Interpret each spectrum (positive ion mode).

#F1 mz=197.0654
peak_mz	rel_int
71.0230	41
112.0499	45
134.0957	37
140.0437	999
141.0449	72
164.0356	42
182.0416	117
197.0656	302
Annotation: [M+H]+ of C7H8N4O3; best candidate, uncertain: 1,7-dimethyluric acid, Cn1c(=O)[nH]c2[nH]c(=O)n(C)c2c1=O. RT 48 s.
Fragment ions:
m/z 71.0230 C2H3N2O+
m/z 112.0499 C4H6N3O+ loss of C3H3NO2
m/z 140.0437 C5H6N3O2+ loss of C2H3NO
m/z 197.0656 C7H9N4O3+ (precursor)
Chance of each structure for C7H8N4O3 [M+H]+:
1,7-dimethyluric acid, Cn1c(=O)[nH]c2[nH]c(=O)n(C)c2c1=O (59%)
6,8-dihydroxy-3,7-dimethylpurin-2-one, Cn1c(=O)[nH]c(=O)c2c1[nH]c(=O)n2C (3%)
none of these (38%)

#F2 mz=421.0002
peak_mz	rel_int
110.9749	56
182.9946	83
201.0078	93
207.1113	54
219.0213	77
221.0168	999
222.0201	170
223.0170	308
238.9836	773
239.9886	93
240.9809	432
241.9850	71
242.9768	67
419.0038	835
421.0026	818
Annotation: Tentatively Sucralose, OCC1OC(OC2(CCl)OC(CCl)C(O)C2O)C(O)C(O)C1Cl or a related isomer (C12H19Cl3O8, [M+Na]+). What was isolated is the M+2 isotope of that ion. RT 146 s.

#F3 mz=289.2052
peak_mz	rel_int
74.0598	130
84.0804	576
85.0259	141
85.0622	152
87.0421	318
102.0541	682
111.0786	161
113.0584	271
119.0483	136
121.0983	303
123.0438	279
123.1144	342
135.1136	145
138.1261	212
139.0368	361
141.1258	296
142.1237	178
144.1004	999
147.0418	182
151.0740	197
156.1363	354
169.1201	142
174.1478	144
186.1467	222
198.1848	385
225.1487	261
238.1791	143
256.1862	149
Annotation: Fragments with one fitting formula: 87.0421 C4H7O2+, 84.0804 C5H10N+, 74.0598 C3H8NO+. RT 154 s.

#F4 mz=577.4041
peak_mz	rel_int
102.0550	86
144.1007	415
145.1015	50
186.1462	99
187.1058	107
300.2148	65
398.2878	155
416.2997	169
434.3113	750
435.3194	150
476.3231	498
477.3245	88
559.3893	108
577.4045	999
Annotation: Precursor loses H2O to 559.3893. Fragments with one fitting formula: 102.0550 C4H8NO2+. RT 155 s.

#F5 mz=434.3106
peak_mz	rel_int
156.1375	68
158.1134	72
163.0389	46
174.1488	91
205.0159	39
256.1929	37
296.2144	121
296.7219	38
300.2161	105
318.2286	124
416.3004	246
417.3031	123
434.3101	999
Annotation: Fragments with one fitting formula: 174.1488 C9H20NO2+. RT 163 s.

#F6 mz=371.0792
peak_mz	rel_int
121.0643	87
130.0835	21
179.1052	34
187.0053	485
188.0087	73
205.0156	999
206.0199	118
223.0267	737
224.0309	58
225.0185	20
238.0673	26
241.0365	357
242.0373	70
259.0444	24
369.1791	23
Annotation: Candidate ion formulas, none certain: C16H19O8S+, score 0.41; C17H15N4O4S+, score 0.18. RT 165 s.

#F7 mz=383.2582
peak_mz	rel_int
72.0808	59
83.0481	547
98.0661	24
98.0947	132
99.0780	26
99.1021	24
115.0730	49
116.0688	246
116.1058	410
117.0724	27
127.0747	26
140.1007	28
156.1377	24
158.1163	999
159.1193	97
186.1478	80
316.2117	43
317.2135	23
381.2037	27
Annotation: Fragments with one fitting formula: 116.0688 C5H10NO2+, 98.0947 C6H12N+, 72.0808 C4H10N+. RT 171 s.

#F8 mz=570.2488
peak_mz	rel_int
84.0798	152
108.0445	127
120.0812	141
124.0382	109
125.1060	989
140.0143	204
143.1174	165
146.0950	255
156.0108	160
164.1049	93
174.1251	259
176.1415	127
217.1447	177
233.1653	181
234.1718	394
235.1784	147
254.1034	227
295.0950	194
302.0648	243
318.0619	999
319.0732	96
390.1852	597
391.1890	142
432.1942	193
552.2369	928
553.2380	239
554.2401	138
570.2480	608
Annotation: Precursor loses H2O to 552.2369, C6H12O6 to 390.1852. Fragments with one fitting formula: 146.0950 C10H12N+, 143.1174 C7H15N2O+, 125.1060 C7H13N2+, 108.0445 C6H6NO+, 84.0798 C5H10N+. RT 173 s.

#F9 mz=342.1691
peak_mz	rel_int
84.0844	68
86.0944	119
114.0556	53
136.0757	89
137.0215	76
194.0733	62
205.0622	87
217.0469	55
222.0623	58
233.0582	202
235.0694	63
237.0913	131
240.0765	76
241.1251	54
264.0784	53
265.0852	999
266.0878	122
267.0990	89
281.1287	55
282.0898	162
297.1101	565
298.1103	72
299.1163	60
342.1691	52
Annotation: Ion C20H24NO4+, likely [M]+ of C20H24NO4; structure open. RT 181 s.
Fragment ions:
m/z 86.0944 C5H12N+
m/z 136.0757 C8H10NO+
m/z 137.0215 C7H5O3+
m/z 217.0469 C12H9O4+
m/z 265.0852 C17H13O3+ loss of C3H11NO
m/z 267.0990 C17H15O3+ loss of C3H9NO
m/z 297.1101 C18H17O4+ loss of C2H7N
m/z 342.1691 C20H24NO4+ (precursor)
Chance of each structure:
Magnoflorine, COc1cc2c3c(c1[O-])-c1c(ccc(OC)c1O)CC3[N+](C)(C)CC2 as [M+H]+ (19%)
COc1cc2c(cc1O)CC1c3c(cc(O)c(OC)c3-2)CC[N+]1(C)C as [M]+ (4%)
CCN1CCc2cc(OC)c(O)c3c2C1Cc1cc(O)c(OC)cc1-3 as [M+H]+ (4%)
CCN1CCc2cc(O)c(OC)c3c2C1Cc1cc(O)c(OC)cc1-3 as [M+H]+ (3%)
COc1cc2c(cc1O)-c1c(O)c(OC)cc3c1C(C2)[N+](C)(C)CC3 as [M]+ (in silico) (3%)
none of these (67%)

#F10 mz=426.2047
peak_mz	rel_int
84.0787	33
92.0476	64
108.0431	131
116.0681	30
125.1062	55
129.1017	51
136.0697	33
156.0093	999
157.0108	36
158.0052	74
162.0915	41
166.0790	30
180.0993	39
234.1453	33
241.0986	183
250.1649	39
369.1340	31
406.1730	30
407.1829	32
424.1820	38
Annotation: Candidate ion formulas, none certain: C20H32N3O5S+, score 0.13. Fragments with one fitting formula: 125.1062 C7H13N2+. RT 185 s.

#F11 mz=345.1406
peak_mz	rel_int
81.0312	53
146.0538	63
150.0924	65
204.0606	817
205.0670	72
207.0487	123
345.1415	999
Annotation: Ion formula probably C18H21N2O5+. A better scan would help confirm this. RT 187 s.

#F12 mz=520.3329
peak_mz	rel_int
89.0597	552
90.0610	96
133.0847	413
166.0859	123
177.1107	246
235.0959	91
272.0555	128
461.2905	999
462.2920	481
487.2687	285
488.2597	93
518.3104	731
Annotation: The ion is C22H50NO12+. A better scan would help confirm this. RT 192 s.

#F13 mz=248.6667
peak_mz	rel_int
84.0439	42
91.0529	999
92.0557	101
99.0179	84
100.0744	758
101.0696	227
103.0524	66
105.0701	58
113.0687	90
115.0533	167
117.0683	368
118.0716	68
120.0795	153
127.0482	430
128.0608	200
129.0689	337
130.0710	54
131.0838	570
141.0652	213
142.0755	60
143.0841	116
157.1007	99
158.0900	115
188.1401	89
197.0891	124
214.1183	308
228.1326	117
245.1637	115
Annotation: No annotation. RT 193 s.

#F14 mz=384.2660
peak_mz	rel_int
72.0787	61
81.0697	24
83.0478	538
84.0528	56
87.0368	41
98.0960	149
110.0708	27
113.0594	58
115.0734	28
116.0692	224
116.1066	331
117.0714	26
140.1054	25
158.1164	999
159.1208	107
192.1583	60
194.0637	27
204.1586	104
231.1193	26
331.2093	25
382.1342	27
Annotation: Candidate ion formulas, none certain: C21H39NO3P+, score 0.11. Fragments with one fitting formula: 116.0692 C5H10NO2+, 98.0960 C6H12N+. RT 195 s.

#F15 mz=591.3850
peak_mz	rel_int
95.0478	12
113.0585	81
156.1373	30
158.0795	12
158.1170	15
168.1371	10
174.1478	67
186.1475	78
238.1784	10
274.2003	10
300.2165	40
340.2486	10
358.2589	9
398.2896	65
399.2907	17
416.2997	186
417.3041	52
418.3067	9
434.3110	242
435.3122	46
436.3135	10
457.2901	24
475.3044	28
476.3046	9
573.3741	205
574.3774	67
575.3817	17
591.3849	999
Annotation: Candidate ion formulas, none certain: C29H55N2O10+, score 0.16. Precursor loses H2O to 573.3741. Fragments with one fitting formula: 158.1170 C8H16NO2+. RT 197 s.

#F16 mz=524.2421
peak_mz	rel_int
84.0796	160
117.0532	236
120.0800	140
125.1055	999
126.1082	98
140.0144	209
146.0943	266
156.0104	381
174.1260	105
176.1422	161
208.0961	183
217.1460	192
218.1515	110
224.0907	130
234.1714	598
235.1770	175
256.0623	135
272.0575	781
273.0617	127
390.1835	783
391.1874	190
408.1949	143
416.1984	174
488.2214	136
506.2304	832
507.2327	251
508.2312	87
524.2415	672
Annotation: Ion formula probably C25H38N3O7S+. Class: Benzene and substituted derivatives. RT 199 s.
Fragment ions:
m/z 84.0796 C5H10N+
m/z 117.0532 C5H9O3+
m/z 120.0800 C8H10N+
m/z 125.1055 C7H13N2+
m/z 140.0144 C6H6NOS+
m/z 146.0943 C10H12N+
m/z 156.0104 C6H6NO2S+
m/z 174.1260 C12H16N+
m/z 176.1422 C12H18N+
m/z 208.0961 C11H14NO3+
m/z 218.1515 C14H20NO+
m/z 224.0907 C11H14NO4+
m/z 256.0623 C11H14NO4S+
m/z 272.0575 C11H14NO5S+
m/z 390.1835 C20H28N3O3S+
m/z 416.1984 C22H30N3O3S+
m/z 506.2304 C25H36N3O6S+ loss of H2O
m/z 524.2415 C25H38N3O7S+ (precursor)

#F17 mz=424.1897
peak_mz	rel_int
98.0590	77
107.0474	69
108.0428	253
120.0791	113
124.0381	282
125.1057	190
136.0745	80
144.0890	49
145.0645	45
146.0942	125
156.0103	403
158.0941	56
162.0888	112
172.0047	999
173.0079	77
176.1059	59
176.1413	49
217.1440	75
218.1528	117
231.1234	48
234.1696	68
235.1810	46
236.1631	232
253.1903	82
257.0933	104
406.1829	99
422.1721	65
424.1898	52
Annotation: Ion formula probably C20H30N3O5S+. RT 202 s.
Fragment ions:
m/z 98.0590 C5H8NO+
m/z 107.0474 C7H7O+
m/z 108.0428 C6H6NO+
m/z 120.0791 C8H10N+
m/z 124.0381 C6H6NO2+
m/z 125.1057 C7H13N2+
m/z 136.0745 C8H10NO+
m/z 145.0645 C10H9O+
m/z 146.0942 C10H12N+
m/z 156.0103 C6H6NO2S+
m/z 158.0941 C11H12N+
m/z 162.0888 C10H12NO+
m/z 172.0047 C6H6NO3S+
m/z 176.1059 C11H14NO+
m/z 176.1413 C12H18N+
m/z 218.1528 C14H20NO+
m/z 234.1696 C11H24NO4+
m/z 236.1631 C14H22NO2+
m/z 253.1903 C14H25N2O2+
m/z 424.1898 C20H30N3O5S+ (precursor)

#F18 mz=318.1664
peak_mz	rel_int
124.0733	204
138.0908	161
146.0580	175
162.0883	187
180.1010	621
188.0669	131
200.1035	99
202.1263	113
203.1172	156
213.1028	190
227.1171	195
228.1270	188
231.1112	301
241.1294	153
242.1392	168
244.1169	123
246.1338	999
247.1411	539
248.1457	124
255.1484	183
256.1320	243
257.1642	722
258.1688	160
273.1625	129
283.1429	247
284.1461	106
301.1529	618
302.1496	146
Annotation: Probably not a sample metabolite as such: calcium adduct ion, CaC13H30N2O2S+. RT 202 s.

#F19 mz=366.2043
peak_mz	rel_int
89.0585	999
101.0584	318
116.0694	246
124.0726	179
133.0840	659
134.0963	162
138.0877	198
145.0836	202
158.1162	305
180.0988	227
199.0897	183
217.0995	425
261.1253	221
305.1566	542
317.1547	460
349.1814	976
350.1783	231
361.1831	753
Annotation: Fragments with one fitting formula: 134.0963 C9H12N+, 116.0694 C5H10NO2+, 89.0585 C4H9O2+. RT 204 s.

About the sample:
Source: Homo sapiens
Mass spectrometer: maXis
Preparation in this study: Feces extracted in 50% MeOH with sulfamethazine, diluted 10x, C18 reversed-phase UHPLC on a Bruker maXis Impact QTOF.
This injection: extract: 50% methanol; method: C18 RP-UHPLC, Bruker maXis Impact; clinical group: HIV infection with opioid and methamphetamine addiction; treatment: no buffer; material: feces
Project: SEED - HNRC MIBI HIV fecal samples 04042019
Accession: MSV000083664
